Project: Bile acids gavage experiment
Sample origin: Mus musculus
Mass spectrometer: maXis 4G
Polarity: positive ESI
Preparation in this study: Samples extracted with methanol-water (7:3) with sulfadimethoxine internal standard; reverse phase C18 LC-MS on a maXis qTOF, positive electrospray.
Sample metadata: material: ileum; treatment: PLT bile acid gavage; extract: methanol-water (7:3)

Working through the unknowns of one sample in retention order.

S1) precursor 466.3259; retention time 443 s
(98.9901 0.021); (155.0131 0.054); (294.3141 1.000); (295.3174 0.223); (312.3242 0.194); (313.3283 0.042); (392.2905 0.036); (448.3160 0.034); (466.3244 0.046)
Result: Composition C23H49NO6P+; not identified further. This scan alone may not settle the call.

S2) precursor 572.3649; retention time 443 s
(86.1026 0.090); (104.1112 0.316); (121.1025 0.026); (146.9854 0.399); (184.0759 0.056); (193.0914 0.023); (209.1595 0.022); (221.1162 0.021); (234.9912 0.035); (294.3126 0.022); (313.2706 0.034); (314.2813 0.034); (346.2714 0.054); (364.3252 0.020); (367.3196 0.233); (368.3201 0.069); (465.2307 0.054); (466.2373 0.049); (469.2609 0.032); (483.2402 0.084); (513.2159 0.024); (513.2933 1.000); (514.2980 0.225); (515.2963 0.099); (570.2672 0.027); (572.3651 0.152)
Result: Composition C28H56NNaO7P+; not identified further. This scan alone may not settle the call.

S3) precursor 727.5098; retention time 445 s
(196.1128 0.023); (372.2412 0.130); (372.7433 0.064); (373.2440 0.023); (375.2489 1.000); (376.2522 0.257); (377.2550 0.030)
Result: Ion formula probably C42H72NaO8+. This scan alone may not settle the call.

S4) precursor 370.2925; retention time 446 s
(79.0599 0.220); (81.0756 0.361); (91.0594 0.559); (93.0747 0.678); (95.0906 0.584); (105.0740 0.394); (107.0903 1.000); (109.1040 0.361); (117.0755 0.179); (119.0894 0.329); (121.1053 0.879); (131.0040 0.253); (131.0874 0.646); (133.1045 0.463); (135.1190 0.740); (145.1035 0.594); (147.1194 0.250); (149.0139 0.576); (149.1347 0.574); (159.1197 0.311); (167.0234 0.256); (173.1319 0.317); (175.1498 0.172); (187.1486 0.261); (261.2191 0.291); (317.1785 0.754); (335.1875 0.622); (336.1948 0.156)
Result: Composition C21H40NO4+; not identified further. This scan alone may not settle the call. Some main peaks are unassigned, so the spectrum may be mixed.

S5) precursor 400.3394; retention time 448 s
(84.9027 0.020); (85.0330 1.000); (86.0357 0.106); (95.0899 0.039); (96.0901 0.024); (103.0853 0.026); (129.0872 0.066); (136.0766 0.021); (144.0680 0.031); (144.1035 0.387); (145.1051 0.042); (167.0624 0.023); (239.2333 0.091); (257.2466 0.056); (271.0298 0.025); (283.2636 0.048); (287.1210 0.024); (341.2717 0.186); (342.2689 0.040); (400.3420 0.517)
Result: Composition C23H46NO4+; not identified further. This scan alone may not settle the call. Some main peaks are unassigned, so the spectrum may be mixed.

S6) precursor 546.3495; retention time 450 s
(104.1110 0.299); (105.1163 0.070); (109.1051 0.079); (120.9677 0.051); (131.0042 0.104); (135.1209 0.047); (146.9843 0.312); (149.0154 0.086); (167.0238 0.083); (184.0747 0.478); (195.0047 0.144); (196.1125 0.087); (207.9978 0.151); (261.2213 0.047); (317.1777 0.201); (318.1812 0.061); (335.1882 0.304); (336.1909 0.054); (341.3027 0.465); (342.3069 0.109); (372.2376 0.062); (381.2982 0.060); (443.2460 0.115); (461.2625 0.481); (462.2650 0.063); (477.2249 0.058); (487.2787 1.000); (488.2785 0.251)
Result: Ion C26H54NNaO7P+, likely [M+Na]+ of C26H54NO7P; structure open.

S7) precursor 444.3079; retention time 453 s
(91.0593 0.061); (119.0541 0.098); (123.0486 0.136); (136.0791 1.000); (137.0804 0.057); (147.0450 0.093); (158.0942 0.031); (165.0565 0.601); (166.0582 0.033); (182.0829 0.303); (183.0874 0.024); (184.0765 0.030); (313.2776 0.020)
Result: Composition C27H42NO4+; not identified further. This scan alone may not settle the call. Some main peaks are unassigned, so the spectrum may be mixed.

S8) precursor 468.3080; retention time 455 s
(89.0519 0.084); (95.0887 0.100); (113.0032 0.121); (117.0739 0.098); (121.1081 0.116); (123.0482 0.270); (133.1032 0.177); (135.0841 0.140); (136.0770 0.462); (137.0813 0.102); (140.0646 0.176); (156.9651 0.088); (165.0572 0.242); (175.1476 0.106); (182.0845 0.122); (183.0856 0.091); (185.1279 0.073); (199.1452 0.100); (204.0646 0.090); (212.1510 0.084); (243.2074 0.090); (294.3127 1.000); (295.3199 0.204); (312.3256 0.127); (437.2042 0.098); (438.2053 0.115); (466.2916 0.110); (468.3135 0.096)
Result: Composition C29H42NO4+; not identified further.

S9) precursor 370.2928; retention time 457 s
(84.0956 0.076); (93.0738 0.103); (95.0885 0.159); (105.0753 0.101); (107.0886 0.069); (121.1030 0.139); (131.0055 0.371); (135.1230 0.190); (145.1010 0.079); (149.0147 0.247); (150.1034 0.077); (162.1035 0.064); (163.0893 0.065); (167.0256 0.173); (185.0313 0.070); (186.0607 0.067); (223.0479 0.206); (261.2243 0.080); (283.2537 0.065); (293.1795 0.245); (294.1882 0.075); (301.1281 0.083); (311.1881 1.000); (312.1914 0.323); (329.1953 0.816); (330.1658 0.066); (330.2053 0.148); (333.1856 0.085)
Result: Ion formula probably C21H40NO4+. Some main peaks are unassigned, so the spectrum may be mixed.

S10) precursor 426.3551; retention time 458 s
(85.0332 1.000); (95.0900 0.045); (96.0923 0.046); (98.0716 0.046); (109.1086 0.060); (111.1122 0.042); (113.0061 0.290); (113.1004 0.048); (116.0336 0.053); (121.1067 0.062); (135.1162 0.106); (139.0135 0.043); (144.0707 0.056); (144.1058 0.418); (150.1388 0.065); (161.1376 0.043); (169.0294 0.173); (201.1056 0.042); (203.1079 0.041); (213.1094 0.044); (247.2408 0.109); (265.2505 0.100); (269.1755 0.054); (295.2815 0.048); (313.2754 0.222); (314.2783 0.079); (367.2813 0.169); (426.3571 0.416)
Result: Composition C25H48NO4+; not identified further. Some main peaks are unassigned, so the spectrum may be mixed.

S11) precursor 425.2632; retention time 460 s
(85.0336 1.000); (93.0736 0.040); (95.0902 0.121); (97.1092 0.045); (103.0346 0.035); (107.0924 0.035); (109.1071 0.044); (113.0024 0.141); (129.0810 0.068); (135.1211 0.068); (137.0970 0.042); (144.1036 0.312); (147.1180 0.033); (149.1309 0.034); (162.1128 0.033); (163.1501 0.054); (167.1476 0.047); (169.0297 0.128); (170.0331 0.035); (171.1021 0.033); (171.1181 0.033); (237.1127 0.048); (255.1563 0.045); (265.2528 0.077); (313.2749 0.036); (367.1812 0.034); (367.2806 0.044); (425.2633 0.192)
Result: Ion formula probably C20H42O7P+. This scan alone may not settle the call. Some main peaks are unassigned, so the spectrum may be mixed.

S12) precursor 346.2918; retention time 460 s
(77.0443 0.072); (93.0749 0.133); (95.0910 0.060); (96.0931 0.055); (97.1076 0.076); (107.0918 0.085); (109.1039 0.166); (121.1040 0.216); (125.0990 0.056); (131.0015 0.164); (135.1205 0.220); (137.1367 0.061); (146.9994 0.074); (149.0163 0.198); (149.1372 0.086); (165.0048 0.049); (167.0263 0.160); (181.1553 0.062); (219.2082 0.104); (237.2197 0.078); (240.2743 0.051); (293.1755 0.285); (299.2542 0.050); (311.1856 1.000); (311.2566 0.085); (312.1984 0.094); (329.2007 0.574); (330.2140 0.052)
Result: Ion formula probably C19H40NO4+. This scan alone may not settle the call. Some main peaks are unassigned, so the spectrum may be mixed.

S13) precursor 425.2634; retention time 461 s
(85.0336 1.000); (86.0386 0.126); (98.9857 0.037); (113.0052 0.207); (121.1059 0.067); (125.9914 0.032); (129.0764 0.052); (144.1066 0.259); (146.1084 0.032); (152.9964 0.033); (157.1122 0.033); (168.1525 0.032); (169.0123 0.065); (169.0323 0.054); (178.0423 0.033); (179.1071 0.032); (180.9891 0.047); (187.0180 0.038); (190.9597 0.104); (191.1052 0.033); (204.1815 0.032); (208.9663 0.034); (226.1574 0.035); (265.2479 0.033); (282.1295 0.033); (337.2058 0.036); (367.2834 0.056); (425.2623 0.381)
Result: Ion formula probably C20H42O7P+. This scan alone may not settle the call. Some main peaks are unassigned, so the spectrum may be mixed.

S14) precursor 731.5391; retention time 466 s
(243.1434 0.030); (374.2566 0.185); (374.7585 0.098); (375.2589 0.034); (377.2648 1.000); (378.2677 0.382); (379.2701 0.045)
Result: Composition C42H76NaO8+; not identified further. This scan alone may not settle the call.

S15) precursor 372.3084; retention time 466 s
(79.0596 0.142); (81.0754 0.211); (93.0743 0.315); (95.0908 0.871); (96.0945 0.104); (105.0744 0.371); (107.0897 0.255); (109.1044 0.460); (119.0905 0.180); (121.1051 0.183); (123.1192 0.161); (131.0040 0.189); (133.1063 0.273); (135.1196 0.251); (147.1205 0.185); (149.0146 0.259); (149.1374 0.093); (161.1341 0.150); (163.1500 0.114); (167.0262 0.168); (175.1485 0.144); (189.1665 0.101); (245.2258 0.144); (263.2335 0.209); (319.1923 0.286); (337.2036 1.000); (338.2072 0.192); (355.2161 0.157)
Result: Composition C21H42NO4+; not identified further. Some main peaks are unassigned, so the spectrum may be mixed.

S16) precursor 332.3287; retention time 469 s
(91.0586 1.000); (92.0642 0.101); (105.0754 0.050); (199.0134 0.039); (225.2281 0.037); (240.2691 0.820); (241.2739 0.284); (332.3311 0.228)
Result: Composition C23H42N+; not identified further. This scan alone may not settle the call. Some main peaks are unassigned, so the spectrum may be mixed.

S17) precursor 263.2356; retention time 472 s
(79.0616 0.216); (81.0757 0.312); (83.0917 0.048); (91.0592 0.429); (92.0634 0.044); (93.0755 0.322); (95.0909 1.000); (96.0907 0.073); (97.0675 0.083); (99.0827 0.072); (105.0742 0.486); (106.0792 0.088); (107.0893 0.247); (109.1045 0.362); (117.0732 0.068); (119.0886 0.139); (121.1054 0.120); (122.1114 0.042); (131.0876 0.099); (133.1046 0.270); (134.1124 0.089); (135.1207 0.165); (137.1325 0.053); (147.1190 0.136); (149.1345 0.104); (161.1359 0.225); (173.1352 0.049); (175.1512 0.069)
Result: Ion formula probably C18H31O+. Some main peaks are unassigned, so the spectrum may be mixed.

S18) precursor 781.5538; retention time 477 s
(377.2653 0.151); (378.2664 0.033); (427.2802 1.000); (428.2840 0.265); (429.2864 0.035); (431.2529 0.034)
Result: Ion formula probably C44H79NO8P+. What was isolated is the M+1 isotope of that ion.

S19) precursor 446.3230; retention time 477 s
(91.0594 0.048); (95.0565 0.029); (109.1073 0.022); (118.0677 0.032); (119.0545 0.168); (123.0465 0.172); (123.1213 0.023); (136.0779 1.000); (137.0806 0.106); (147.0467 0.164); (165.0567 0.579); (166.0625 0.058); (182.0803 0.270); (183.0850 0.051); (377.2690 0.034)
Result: Composition C27H44NO4+; not identified further. This scan alone may not settle the call. Some main peaks are unassigned, so the spectrum may be mixed.
